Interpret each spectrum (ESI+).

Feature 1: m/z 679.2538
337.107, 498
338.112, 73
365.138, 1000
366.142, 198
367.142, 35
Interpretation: Formula candidates: C40H39O10+ 0.16. Retention 184 s.

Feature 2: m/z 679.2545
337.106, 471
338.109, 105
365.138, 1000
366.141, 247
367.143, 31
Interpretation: Formula candidates: C40H39O10+ 0.18. Retention 142 s.

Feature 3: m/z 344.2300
89.061, 988 C4H9O2+
90.065, 34
95.052, 43
105.035, 1000 C7H5O+
106.039, 75
107.070, 40
133.087, 678 C6H13O3+
163.077, 702 C10H11O2+
164.080, 72
177.112, 258 C8H17O4+
211.147, 34
327.206, 83 C14H31O8+
Interpretation: [M+NH4]+ of C14H30O8, probably heptaethylene glycol, OCCOCCOCCOCCOCCOCCOCCO. Class: Organooxygen compounds. (p = 0.88). Retention 157 s.
Structure candidates for C14H30O8 [M+NH4]+, most likely first: heptaethylene glycol, OCCOCCOCCOCCOCCOCCOCCO 88%; other 12%

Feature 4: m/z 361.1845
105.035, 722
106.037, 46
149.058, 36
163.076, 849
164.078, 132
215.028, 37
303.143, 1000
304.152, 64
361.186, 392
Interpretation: Best ion formula, uncertain: C20H26NO5+. The selected precursor is its M+1 isotope peak. (p = 0.72). Retention 164 s.

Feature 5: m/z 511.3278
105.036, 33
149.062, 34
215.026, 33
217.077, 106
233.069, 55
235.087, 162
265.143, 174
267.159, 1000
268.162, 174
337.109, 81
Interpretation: The ion is C26H48NaO8+. This scan alone may not settle the call. (p = 0.95). Retention 185 s.

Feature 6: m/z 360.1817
105.034, 768 C7H5O+
106.038, 103
149.060, 39
163.076, 1000 C10H11O2+
164.077, 83
Interpretation: Tentatively Di(propylene glycol) dibenzoate, CC(COCC(C)OC(=O)c1ccccc1)OC(=O)c1ccccc1 (C20H22O5, [M+NH4]+). Class: Benzene and substituted derivatives. (p = 0.63). Retention 130 s.
Structure candidates for C20H22O5 [M+NH4]+, most likely first: Di(propylene glycol) dibenzoate, CC(COCC(C)OC(=O)c1ccccc1)OC(=O)c1ccccc1 63%; 2-(2-benzoyloxypropoxy)propyl benzoate, CC(COC(=O)c1ccccc1)OCC(C)OC(=O)c1ccccc1 14%; 2-(1-benzoyloxypropan-2-yloxy)propyl benzoate, CC(COC(=O)c1ccccc1)OC(C)COC(=O)c1ccccc1 6%; 3-(3-benzoyloxypropoxy)propyl benzoate, O=C(OCCCOCCCOC(=O)c1ccccc1)c1ccccc1 4%; other 13%

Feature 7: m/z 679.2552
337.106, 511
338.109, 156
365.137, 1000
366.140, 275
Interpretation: Formula candidates: C40H39O10+ 0.19. Retention 112 s.

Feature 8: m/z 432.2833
87.044, 46 C4H7O2+
89.061, 925 C4H9O2+
133.087, 1000 C6H13O3+
134.090, 37
177.113, 278 C8H17O4+
221.139, 35
231.055, 47
249.072, 64
415.256, 134 C18H39O10+
Interpretation: [M+NH4]+ of C18H38O10, probably Nonaethylene glycol, OCCOCCOCCOCCOCCOCCOCCOCCOCCO. Class: Organooxygen compounds. (p = 0.87). Retention 180 s.
Structure candidates for C18H38O10 [M+NH4]+, most likely first: Nonaethylene glycol, OCCOCCOCCOCCOCCOCCOCCOCCOCCO 87%; other 13%

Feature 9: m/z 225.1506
71.047, 38
81.074, 45
93.070, 53 C7H9+
95.087, 47 C7H11+
99.045, 211 C5H7O2+
105.038, 65
105.073, 46
107.087, 43 C8H11+
109.078, 38
111.046, 61 C6H7O2+
119.087, 43 C9H11+
121.030, 1000 C7H5O2+
123.083, 81
133.103, 61
139.116, 50
149.059, 39
149.099, 44
160.994, 35
165.056, 215
207.152, 55
Interpretation: Best ion formula, uncertain: C13H21O3+. This scan alone may not settle the call. (p = 0.71). Retention 182 s.

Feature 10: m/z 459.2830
87.046, 60 C4H7O2+
89.061, 1000 C4H9O2+
90.063, 60
131.071, 64 C6H11O3+
133.087, 886 C6H13O3+
134.091, 68
149.064, 43
177.114, 201 C8H17O4+
227.128, 39
261.103, 34
Interpretation: [M+H]+ of C20H42O11, probably decaethylene glycol, OCCOCCOCCOCCOCCOCCOCCOCCOCCOCCO. Class: Organooxygen compounds. (p = 0.86). Retention 187 s.
Structure candidates for C20H42O11 [M+H]+, most likely first: decaethylene glycol, OCCOCCOCCOCCOCCOCCOCCOCCOCCOCCO 86%; other 14%

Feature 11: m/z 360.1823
105.034, 669 C7H5O+
106.040, 30
163.076, 728 C10H11O2+
164.082, 64
215.023, 38
303.095, 43
303.143, 1000
304.146, 134
Interpretation: Best ion formula, uncertain: C20H26NO5+. Class: Benzene and substituted derivatives. (p = 0.77). Retention 163 s.

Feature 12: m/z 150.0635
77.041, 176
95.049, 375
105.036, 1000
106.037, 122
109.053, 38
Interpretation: The ion is C9H9O2+. The selected precursor is its M+1 isotope peak. Retention 101 s.

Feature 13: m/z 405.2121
105.034, 59 C7H5O+
149.060, 54 C9H9O2+
347.169, 1000
348.174, 146
349.177, 35
405.213, 561 C17H34NaO9+ precursor
Interpretation: Best ion formula, uncertain: C17H34NaO9+. This ion alone may not settle the call. (p = 0.57). Retention 175 s.

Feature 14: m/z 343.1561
105.034, 1000 C7H5O+
106.037, 70
153.055, 48 C8H9O3+
163.076, 992 C10H11O2+
164.084, 81
185.083, 132 C9H13O4+
Interpretation: Tentatively Di(propylene glycol) dibenzoate, CC(COCC(C)OC(=O)c1ccccc1)OC(=O)c1ccccc1 (C20H22O5, [M+H]+). Class: Benzene and substituted derivatives. (p = 0.60). Retention 133 s.
Structure candidates for C20H22O5 [M+H]+, most likely first: Di(propylene glycol) dibenzoate, CC(COCC(C)OC(=O)c1ccccc1)OC(=O)c1ccccc1 60%; 2-(2-benzoyloxypropoxy)propyl benzoate, CC(COC(=O)c1ccccc1)OCC(C)OC(=O)c1ccccc1 11%; 3-(3-benzoyloxypropoxy)propyl benzoate, O=C(OCCCOCCCOC(=O)c1ccccc1)c1ccccc1 10%; 2-(1-benzoyloxypropan-2-yloxy)propyl benzoate, CC(COC(=O)c1ccccc1)OC(C)COC(=O)c1ccccc1 9%; other 10%

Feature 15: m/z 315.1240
102.092, 131
105.034, 367 C7H5O+
123.118, 36
149.060, 1000 C9H9O2+
150.064, 70
259.116, 35
Interpretation: Tentatively Diethylene glycol dibenzoate, O=C(OCCOCCOC(=O)c1ccccc1)c1ccccc1 (C18H18O5, [M+H]+). (p = 0.56). Retention 139 s.
Structure candidates for C18H18O5 [M+H]+, most likely first: Diethylene glycol dibenzoate, O=C(OCCOCCOC(=O)c1ccccc1)c1ccccc1 56%; other 44%

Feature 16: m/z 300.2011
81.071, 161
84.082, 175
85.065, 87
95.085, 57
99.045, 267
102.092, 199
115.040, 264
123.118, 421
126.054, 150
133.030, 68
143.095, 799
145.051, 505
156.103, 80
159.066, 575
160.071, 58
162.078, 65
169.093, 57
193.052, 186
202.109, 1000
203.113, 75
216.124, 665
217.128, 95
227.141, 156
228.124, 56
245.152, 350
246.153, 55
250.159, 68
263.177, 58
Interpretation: By mass alone: 123.118 C9H15+, 84.082 C5H10N+, 81.071 C6H9+. Retention 172 s.

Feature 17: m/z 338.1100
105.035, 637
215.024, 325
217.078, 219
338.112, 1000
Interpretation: Tentatively Diethylene glycol dibenzoate, O=C(OCCOCCOC(=O)c1ccccc1)c1ccccc1 (C18H18O5, [M+Na]+). The selected precursor is its M+1 isotope peak. (p = 0.58). Retention 159 s.

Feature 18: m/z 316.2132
102.092, 218 C5H12NO+
105.035, 370 C7H5O+
106.038, 34
123.118, 75 C9H15+
149.060, 1000 C9H9O2+
150.064, 126
259.117, 76
316.213, 34 C16H30NO5+ precursor
Interpretation: C16H30NO5+; most likely C16H29NO5 as [M+H]+. No structure assigned. This scan alone may not settle the call. (p = 0.85). Retention 141 s.
Structure candidates for C16H29NO5 [M+H]+, most likely first: COC(=O)CCC(=O)OCCN1C(C)(C)CC(O)CC1(C)C 9%; CC1(C)CC(OC(=O)CCCC(=O)O)CC(C)(C)N1CCO (in silico) 3%; other 88%

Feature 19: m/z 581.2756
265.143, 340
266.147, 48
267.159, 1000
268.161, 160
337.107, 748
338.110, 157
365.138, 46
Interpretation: C31H42NaO9+; most likely C31H42O9 as [M+Na]+. No structure assigned. This scan alone may not settle the call. (p = 0.72). Retention 186 s.

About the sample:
Sample origin: Homo sapiens
Acquired on: maXis
Study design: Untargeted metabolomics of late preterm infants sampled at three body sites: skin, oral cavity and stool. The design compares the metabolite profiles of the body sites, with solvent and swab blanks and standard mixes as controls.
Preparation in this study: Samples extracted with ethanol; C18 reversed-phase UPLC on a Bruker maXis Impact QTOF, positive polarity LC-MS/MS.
Clinical group: healthy late preterm infant
Material: feces
Method: C18 RP-UPLC maXis Impact positive mode
Keywords: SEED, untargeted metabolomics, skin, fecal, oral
